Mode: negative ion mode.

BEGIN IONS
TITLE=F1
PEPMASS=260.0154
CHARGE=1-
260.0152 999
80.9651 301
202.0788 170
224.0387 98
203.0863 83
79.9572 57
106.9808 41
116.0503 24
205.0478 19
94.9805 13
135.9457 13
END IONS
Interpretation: Losses from the precursor: HCl to 224.0387. Formula: undetermined. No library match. tR 1.2 min. Energy setting: 30.

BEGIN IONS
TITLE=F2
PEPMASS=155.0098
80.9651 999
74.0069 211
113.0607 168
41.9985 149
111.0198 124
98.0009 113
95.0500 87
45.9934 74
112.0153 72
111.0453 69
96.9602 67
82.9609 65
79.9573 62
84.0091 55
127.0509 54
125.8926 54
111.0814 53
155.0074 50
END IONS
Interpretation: Ion C5H3N2O4-, likely [M-H]- of C5H4N2O4; structure open. tR 1.2 min. Energy setting: 30.

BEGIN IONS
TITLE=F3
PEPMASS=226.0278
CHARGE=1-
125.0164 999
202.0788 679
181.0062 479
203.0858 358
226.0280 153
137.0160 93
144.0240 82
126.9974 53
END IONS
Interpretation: Ion C10H9ClNO3-, likely [M-H]- of C10H10ClNO3; structure open. Class: Carboxylic acids and derivatives. tR 1.2 min. Energy setting: 30.
Annotated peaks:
226.0280: C10H9ClNO3- precursor
181.0062: C9H6ClO2- (loss of CH3NO)
137.0160: C8H6Cl- (loss of C2H3NO3)
125.0164: C7H6Cl- (loss of C3H3NO3)

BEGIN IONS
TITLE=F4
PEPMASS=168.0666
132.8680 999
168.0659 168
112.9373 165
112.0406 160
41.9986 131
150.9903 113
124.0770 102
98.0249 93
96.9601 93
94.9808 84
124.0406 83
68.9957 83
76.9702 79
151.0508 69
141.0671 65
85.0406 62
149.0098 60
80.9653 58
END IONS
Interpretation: Best ion formula, uncertain: C8H10NO3-. Some main peaks are unassigned, so the spectrum may be mixed. The spectrum may be mixed. tR 1.2 min. Energy setting: 30.

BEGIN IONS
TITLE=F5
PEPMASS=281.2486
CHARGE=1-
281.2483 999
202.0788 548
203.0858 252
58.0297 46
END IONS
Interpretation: Ion C18H33O2-, likely [M-H]- of C18H34O2; structure open. tR 1.2 min. Energy setting: 30.

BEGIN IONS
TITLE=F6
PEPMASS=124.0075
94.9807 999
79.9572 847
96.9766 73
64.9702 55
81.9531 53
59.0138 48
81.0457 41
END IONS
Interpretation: Tentatively Taurine, NCCS(=O)(=O)O (C2H7NO3S, [M-H]-). Class: Organic sulfonic acids and derivatives. tR 1.2 min. Energy setting: 30.
Chance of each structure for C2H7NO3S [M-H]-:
Taurine, NCCS(=O)(=O)O 55%
not listed 45%
Annotated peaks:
94.9807: CH3O3S- (loss of CH3N)
64.9702: HO2S- (loss of C2H5NO)
59.0138: C2H3O2- (loss of H3NOS)

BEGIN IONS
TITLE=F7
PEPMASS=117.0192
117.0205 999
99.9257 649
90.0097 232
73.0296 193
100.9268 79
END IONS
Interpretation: Composition C4H5O4-; not identified further. tR 1.2 min. Energy setting: 30.

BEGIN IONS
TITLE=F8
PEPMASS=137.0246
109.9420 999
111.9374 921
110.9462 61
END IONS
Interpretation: Composition C7H5O3-; not identified further. Some main peaks are unassigned, so the spectrum may be mixed. The spectrum may be mixed. tR 1.2 min. Energy setting: 30.

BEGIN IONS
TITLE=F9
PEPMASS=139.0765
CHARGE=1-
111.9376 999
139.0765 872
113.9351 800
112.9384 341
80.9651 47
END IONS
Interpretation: Best ion formula, uncertain: C8H11O2-. tR 1.2 min. Energy setting: 30.

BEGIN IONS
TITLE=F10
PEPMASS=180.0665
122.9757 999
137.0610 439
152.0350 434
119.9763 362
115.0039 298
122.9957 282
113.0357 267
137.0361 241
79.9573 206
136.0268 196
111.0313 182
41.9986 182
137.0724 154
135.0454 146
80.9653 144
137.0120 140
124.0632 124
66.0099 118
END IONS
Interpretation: Best ion formula, uncertain: C9H10NO3-. Some main peaks are unassigned, so the spectrum may be mixed. tR 1.2 min. Energy setting: 30.

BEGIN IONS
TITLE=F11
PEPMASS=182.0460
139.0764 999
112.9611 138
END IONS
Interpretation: Best ion formula, uncertain: C8H8NO4-. Another ion of the same compound would help confirm this. Some main peaks are unassigned, so the spectrum may be mixed. tR 1.2 min. Energy setting: 30.

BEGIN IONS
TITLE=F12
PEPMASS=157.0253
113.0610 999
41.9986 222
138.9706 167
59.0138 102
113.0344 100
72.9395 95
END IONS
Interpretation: Best ion formula, uncertain: C5H5N2O4-. The spectrum may be mixed. tR 1.2 min. Energy setting: 30.

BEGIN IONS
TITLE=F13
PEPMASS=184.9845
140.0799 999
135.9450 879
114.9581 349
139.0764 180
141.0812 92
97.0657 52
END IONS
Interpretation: Formula: undetermined. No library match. tR 1.2 min. Energy setting: 30.

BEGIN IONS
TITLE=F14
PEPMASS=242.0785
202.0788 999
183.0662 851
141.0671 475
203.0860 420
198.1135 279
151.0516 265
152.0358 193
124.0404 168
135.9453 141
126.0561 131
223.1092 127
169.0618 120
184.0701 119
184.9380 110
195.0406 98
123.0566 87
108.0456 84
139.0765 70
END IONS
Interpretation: Best ion formula, uncertain: C9H12N3O5-. The spectrum may be mixed. tR 1.2 min. Energy setting: 30.

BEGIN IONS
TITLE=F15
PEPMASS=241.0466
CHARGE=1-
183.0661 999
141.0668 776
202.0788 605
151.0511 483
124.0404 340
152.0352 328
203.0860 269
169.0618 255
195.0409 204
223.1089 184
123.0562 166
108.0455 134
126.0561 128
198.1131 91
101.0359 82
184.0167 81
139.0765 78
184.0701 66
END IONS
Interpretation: Composition C9H9N2O6-; not identified further. Class: Carboxylic acids and derivatives. tR 1.2 min. Energy setting: 30.
Annotated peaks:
195.0409: C8H7N2O4- (loss of CH2O2)
169.0618: C7H9N2O3- (loss of C2O3)
152.0352: C7H6NO3- (loss of C2H3NO3)
151.0511: C7H7N2O2- (loss of C2H2O4)
141.0668: C6H9N2O2- (loss of C3O4)
126.0561: C6H8NO2- (loss of C3HNO4)
124.0404: C6H6NO2- (loss of C3H3NO4)
123.0562: C6H7N2O- (loss of C3H2O5)
108.0455: C6H6NO- (loss of C3H3NO5)
101.0359: C3H5N2O2- (loss of C6H4O4)

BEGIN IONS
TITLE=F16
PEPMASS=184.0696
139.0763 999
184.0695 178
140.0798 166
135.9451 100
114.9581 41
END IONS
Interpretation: Ion C9H11O4-, likely [M-H]- of C9H12O4; structure open. What was isolated is the M+1 isotope of that ion. tR 1.2 min. Energy setting: 30.

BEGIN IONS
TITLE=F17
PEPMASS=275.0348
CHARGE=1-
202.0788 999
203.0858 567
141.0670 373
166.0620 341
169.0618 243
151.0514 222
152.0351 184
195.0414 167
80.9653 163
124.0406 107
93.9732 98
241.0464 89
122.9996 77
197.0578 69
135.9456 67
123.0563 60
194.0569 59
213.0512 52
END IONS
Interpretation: Fragments with one fitting formula: 169.0618 C7H9N2O3-, 141.0670 C6H9N2O2-, 124.0406 C6H6NO2-, 123.0563 C6H7N2O-. Formula: undetermined. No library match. tR 1.2 min. Energy setting: 30.

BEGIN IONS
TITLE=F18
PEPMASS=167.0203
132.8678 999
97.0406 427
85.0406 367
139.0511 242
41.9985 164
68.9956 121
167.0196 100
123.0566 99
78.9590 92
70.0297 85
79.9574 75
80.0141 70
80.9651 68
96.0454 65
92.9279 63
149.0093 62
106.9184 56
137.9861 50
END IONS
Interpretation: Fragments with one fitting formula: 96.0454 C5H6NO-. Formula: undetermined. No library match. The spectrum may be mixed. tR 1.2 min. Energy setting: 30.

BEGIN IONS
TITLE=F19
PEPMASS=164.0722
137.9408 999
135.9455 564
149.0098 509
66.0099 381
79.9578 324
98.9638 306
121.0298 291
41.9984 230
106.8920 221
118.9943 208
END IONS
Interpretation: Best ion formula, uncertain: C9H10NO2-. This scan alone may not settle the call. Some main peaks are unassigned, so the spectrum may be mixed. tR 1.2 min. Energy setting: 30.

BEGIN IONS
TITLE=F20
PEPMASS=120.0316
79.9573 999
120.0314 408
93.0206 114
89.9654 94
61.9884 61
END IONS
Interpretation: Best ion formula, uncertain: C4H2N5-. The spectrum may be mixed. tR 1.2 min. Energy setting: 30.

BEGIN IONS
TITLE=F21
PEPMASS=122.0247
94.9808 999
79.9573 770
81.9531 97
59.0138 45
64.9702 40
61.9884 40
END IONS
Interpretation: Best ion formula, uncertain: C6H4NO2-. Some main peaks are unassigned, so the spectrum may be mixed. tR 1.2 min. Energy setting: 30.

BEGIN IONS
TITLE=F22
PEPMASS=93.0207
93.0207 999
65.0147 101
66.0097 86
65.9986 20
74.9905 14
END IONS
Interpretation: Ion C3HN4-, likely [M-H]- of C3H2N4; structure open. The spectrum may be mixed. tR 1.2 min. Energy setting: 30.

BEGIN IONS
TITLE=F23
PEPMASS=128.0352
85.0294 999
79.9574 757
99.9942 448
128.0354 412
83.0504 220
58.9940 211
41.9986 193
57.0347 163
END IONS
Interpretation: Composition C5H6NO3-; not identified further. tR 1.3 min. Energy setting: 30.

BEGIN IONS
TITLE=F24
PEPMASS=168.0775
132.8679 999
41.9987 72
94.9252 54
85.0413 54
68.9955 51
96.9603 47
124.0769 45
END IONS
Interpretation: Ion C7H10N3O2-, likely [M-H]- of C7H11N3O2; structure open. Some main peaks are unassigned, so the spectrum may be mixed. tR 1.3 min. Energy setting: 30.

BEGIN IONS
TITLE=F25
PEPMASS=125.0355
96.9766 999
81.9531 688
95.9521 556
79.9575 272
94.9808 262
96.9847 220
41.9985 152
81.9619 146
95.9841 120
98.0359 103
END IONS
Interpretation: Best ion formula, uncertain: C5H5N2O2-. The spectrum may be mixed. tR 1.3 min. Energy setting: 30.

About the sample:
MS platform: Thermo Orbitrap Exploris 120
Study design: Untargeted metabolomics of wild-type and CRISPR TIGAR-knockout HT-29 Cl.16E goblet-like colon cells grown in bicarbonate-free DMEM with dialyzed serum. The design compares knockout with wild type, three biological replicates each, to see effects on the pentose phosphate pathway.
Run type: pooled QC
Run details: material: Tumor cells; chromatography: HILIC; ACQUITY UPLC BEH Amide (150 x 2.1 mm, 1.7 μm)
Project: Comparative Untargeted Metabolomics of TIGAR-Knockout and Control HT29 CL.16E Cells
